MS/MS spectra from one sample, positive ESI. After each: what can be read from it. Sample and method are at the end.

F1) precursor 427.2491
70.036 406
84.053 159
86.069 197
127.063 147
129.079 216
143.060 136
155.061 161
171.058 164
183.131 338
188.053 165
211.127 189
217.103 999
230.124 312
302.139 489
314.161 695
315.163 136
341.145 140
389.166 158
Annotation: By mass alone: 155.061 C10H7N2+, 143.060 C9H7N2+. RT = 64 s

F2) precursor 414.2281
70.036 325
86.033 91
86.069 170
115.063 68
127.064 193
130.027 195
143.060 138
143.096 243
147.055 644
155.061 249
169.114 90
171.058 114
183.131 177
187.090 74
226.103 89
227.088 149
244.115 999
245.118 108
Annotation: Probably not a sample metabolite as such: magnesium adduct ion, MgC18H36N3O4S+. Confidence 0.63. RT = 65 s

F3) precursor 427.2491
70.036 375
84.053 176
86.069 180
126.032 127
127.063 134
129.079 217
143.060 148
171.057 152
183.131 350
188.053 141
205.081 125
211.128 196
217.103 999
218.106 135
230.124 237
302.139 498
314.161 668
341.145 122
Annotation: By mass alone: 143.060 C9H7N2+. RT = 65 s

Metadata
Species: Bacillus sp.
Instrument: impact HD
Study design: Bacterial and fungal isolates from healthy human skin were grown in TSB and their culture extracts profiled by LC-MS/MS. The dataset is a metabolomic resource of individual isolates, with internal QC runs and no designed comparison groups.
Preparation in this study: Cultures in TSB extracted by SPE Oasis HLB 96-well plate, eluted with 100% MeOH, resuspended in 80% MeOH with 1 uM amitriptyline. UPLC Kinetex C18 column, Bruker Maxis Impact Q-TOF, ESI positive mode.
Medium: TSB
Material: culture extract of skin isolate
Extract: SPE HLB, 100% MeOH elution
Setting: human skin isolate
Title: Human Skin Microbiome Isolates
Accession: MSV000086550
